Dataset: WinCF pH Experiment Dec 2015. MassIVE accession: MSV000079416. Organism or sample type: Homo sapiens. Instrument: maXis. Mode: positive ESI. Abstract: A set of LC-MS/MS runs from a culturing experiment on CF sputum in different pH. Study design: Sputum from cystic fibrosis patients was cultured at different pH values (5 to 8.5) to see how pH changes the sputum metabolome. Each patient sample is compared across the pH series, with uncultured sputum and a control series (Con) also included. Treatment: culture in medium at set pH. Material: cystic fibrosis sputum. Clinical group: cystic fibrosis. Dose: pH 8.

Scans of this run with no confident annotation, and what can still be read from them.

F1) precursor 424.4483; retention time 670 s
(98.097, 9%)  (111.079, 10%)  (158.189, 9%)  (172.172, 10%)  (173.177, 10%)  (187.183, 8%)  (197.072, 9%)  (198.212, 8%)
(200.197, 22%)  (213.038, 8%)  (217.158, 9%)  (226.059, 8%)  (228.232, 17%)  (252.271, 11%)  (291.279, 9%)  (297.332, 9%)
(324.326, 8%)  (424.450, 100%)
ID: Small ions: 158.189 C10H24N+, 98.097 C6H12N+. Formula: undetermined. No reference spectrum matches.

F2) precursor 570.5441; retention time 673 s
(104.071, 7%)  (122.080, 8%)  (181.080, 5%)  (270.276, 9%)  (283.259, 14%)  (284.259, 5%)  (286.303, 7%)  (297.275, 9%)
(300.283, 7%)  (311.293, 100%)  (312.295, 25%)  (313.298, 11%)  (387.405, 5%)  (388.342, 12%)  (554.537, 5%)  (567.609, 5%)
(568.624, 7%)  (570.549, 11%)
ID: Small ions: 122.080 C4H12NO3+, 104.071 C4H10NO2+. Tentative formulas, best first: C35H72NO4+ (score 0.53, explains 48%). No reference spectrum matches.

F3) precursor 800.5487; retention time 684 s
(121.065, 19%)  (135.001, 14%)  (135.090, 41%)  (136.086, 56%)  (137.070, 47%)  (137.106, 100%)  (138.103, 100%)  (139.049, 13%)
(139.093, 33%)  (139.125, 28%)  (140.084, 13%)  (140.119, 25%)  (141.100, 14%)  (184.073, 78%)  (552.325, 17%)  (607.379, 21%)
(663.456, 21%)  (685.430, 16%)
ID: Ion formula probably C42H79N3O9P+. Another ion of the same compound would help confirm this. Estimated probability 0.61.

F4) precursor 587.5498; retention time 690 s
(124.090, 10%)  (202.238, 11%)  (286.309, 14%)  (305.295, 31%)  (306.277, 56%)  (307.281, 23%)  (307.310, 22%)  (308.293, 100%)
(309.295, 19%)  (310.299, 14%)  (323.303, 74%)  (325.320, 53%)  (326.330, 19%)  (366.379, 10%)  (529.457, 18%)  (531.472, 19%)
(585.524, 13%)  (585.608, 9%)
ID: Ion C38H71N2O2+, likely [M+H]+ of C38H70N2O2; structure open. Likely class: Fatty Acyls. Estimated probability 0.84.
Ranked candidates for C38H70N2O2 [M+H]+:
- CCCCCC=CCC=CCCCCCCCC(=O)NCCNC(=O)CCCCCCCC=CCCCCCCCC 0.38
- not listed 0.62

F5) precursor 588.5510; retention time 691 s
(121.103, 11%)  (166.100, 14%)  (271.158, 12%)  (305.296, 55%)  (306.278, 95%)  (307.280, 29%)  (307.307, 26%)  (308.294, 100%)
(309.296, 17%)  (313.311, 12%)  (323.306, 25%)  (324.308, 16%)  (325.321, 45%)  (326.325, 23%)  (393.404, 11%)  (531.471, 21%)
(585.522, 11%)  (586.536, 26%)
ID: Ion formula probably C38H71N2O2+. What was isolated is the M+1 isotope of that ion.

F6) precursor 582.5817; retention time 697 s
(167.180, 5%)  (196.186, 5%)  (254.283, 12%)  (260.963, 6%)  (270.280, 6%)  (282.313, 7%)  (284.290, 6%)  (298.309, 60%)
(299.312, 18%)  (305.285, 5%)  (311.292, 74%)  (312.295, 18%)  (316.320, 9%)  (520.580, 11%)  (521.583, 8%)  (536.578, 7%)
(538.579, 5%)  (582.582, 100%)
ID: Small ions: 167.180 C12H23+. Tentative formulas, best first: C37H76NO3+ (score 0.71, explains 65%). If right, neutral C37H75NO3, [M+H]+. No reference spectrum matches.

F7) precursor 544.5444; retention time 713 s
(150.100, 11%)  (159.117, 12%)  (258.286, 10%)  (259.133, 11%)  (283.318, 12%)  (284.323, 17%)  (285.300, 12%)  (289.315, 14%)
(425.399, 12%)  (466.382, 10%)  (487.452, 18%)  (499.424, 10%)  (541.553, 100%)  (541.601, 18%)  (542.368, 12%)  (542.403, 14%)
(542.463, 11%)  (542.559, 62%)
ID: Small ions: 159.117 C12H15+. Formula: undetermined. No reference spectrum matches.

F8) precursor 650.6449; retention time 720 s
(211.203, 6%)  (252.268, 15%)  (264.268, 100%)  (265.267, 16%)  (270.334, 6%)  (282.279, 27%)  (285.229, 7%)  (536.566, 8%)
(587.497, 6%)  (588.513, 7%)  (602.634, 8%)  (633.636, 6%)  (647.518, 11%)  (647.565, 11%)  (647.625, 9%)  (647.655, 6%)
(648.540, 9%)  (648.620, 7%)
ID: Ion C42H84NO3+, likely [M+H]+ of C42H83NO3; structure open. This scan alone may not settle the call. Estimated probability 0.81.

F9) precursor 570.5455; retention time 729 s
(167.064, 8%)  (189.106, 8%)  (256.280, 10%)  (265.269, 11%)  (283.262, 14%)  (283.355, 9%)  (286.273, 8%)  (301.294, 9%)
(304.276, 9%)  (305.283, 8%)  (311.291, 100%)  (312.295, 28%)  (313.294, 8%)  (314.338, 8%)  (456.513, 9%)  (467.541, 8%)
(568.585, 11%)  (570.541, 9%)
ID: Ion formula probably C35H72NO4+. This scan alone may not settle the call. Some main peaks are unassigned, so the spectrum may be mixed.

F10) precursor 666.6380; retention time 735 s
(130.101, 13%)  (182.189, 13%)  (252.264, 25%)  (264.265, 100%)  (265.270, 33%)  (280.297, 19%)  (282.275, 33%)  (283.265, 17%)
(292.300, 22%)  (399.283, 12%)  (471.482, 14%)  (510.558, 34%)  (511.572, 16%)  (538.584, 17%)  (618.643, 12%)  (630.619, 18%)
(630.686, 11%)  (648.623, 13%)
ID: Neutral losses: 2 H2O to 630.619. Ion formula probably C42H84NO4+. This scan alone may not settle the call. Some main peaks are unassigned, so the spectrum may be mixed.

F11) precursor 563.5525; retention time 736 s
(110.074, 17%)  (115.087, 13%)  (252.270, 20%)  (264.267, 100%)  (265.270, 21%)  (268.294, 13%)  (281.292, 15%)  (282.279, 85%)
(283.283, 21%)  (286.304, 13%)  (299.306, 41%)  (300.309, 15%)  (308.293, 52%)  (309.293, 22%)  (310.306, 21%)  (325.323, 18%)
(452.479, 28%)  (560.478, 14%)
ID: The ion at 282.279 would be the monomer if this is a proton-bound dimer. Small ions: 115.087 C5H11N2O+. Formula: undetermined. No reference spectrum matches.

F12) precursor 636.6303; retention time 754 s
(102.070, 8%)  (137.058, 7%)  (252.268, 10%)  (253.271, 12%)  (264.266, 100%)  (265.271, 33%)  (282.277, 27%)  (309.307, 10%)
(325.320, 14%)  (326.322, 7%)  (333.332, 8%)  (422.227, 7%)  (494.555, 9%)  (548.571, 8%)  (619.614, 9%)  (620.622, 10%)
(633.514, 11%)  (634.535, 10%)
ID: A weak lead: Cer 41:1;O2, C41H81NO3, [M+H]+. This scan alone may not settle the call. Estimated probability 0.68.

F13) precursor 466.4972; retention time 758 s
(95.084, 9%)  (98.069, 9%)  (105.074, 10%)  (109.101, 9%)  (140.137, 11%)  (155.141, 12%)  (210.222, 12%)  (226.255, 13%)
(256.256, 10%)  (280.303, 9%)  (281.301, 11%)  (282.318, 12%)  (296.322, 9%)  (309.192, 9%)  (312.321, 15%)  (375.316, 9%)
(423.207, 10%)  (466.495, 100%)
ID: Ion formula probably C31H64NO+. This scan alone may not settle the call.

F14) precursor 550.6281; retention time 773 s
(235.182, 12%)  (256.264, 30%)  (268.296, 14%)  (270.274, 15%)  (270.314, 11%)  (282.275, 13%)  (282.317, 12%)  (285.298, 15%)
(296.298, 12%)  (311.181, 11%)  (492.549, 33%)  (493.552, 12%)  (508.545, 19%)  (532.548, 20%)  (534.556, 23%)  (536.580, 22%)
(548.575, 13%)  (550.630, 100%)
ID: Ion formula probably C38H80N+. This scan alone may not settle the call. Some main peaks are unassigned, so the spectrum may be mixed.

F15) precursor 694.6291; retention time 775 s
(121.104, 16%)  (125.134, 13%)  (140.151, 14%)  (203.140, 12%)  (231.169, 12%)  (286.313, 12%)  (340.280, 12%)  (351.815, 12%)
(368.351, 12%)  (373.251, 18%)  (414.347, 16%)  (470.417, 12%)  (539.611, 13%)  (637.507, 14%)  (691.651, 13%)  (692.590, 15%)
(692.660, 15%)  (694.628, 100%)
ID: Ion formula probably C43H84NO5+. Some main peaks are unassigned, so the spectrum may be mixed.
